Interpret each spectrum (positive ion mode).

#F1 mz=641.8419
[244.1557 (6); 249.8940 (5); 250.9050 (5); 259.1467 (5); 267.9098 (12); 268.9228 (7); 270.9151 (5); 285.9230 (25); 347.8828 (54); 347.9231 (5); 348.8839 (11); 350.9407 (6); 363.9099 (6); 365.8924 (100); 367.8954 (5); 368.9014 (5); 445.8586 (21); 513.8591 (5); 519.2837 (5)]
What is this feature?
Likely inorganic or metal-containing ion. Retention time: 4.9 min.

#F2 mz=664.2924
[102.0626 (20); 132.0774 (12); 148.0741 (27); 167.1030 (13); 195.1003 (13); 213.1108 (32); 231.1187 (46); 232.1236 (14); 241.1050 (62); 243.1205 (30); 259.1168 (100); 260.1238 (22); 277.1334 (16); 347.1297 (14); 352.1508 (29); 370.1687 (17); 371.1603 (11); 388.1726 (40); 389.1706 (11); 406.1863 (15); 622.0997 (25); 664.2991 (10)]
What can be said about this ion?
Tentative formulas, best first: C40H42NO8+, score 0.12. Retention time: 6.1 min.

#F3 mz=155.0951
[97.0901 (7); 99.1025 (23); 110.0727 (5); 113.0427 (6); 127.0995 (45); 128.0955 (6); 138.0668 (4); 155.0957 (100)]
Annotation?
Mass differences fit CO to 127.0995, CH3NO to 110.0727. Retention time: 6.5 min.

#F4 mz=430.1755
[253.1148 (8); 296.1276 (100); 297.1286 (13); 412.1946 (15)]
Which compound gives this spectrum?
Tentative formulas, best first: C25H24N3O4+, score 0.09. Retention time: 9.6 min.

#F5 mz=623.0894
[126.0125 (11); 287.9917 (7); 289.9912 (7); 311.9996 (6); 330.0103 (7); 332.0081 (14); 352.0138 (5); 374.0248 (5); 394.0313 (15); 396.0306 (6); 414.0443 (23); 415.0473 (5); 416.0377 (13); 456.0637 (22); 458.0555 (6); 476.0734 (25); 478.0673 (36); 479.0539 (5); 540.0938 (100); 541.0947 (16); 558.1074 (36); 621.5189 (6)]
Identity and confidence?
Tentative formulas, best first: C23H27O18S+, score 0.24. Retention time: 12.2 min.

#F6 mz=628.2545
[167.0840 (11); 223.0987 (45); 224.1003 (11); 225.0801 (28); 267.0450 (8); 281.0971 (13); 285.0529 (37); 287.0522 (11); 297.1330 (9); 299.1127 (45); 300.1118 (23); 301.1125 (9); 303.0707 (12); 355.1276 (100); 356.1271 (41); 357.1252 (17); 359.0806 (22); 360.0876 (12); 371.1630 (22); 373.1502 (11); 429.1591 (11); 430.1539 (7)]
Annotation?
Tentative formulas, best first: C36H38NO9+, score 0.15. Retention time: 12.4 min.

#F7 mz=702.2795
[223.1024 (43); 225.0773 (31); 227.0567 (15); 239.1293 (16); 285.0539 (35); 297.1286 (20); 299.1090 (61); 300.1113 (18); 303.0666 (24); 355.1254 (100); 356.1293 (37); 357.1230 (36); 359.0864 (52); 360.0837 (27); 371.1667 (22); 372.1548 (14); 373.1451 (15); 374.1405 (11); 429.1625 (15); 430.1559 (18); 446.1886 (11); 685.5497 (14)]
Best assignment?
Tentative formulas, best first: C35H44NO14+, score 0.13. Retention time: 12.8 min.

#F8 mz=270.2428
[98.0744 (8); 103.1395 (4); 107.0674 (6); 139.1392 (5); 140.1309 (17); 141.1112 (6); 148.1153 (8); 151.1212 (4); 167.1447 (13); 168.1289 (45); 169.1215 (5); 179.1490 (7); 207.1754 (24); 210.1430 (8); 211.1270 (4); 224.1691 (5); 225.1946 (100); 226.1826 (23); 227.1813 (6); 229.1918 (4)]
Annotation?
Tentative composition C16H32NO2+. A better scan would help confirm this. Much of the strong signal is not assigned to this ion. Retention time: 13.5 min.

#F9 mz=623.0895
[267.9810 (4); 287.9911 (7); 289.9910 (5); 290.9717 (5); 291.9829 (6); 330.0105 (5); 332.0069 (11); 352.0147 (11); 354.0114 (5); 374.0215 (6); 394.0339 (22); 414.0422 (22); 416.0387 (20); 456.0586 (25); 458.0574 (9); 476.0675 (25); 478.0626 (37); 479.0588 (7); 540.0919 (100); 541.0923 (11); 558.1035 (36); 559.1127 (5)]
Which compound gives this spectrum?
Tentative formulas, best first: C26H23O18+, score 0.37. Retention time: 14.5 min.

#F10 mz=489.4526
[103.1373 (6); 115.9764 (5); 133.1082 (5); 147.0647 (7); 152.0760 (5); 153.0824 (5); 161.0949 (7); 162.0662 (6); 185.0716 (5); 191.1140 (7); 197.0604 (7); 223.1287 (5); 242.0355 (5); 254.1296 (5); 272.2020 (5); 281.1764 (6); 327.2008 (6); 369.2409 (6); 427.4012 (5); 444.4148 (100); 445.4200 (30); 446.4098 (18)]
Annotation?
Tentative formulas, best first: C29H61O5+, score 0.48. Retention time: 18.5 min.

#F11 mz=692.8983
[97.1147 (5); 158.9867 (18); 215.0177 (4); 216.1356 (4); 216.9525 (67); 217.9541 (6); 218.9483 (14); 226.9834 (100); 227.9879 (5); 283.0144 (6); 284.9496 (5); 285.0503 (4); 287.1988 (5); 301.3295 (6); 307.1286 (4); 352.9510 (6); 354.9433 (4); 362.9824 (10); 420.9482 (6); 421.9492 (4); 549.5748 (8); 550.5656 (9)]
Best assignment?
Likely inorganic or metal-containing ion. A better scan would help confirm this. Retention time: 20.2 min.

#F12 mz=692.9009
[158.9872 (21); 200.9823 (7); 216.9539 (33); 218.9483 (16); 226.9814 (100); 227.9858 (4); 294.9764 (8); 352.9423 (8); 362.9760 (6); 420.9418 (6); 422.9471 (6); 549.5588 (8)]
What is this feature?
Likely inorganic or metal-containing ion. Retention time: 20.3 min.

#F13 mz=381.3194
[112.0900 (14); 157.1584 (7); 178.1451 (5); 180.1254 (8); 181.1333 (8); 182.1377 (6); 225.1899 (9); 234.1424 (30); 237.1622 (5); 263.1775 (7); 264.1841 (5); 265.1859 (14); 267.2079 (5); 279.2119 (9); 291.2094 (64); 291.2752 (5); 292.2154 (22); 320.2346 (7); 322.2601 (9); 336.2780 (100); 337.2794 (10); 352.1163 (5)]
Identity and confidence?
Tentative formulas, best first: C27H41O+, score 0.10. Retention time: 20.3 min.

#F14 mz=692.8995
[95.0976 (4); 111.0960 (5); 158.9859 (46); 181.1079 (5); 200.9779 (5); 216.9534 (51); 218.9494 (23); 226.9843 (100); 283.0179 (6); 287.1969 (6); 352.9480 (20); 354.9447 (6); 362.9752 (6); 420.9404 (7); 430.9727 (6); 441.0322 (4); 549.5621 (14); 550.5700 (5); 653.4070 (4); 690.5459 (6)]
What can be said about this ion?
Likely inorganic or metal-containing ion. Retention time: 20.3 min.

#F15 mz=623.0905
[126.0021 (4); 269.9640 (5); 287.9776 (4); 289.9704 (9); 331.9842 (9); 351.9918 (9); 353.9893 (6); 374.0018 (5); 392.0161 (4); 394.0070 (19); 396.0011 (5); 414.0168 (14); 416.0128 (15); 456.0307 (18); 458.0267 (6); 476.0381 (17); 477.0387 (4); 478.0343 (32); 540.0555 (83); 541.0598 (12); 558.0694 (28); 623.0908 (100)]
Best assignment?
Tentative formulas, best first: C18H29N2O18P2+, score 0.08. Retention time: 20.6 min.

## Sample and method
Organism listed for the study: Colostethus panamansis
MS platform: maXis
Setting: ventral skin
Medium: R2A broth
Extract: ethyl acetate
Title: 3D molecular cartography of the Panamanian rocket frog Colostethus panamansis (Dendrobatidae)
Keywords: Colostethus panamansis, 3D molecular cartography, skin-associated bacteria
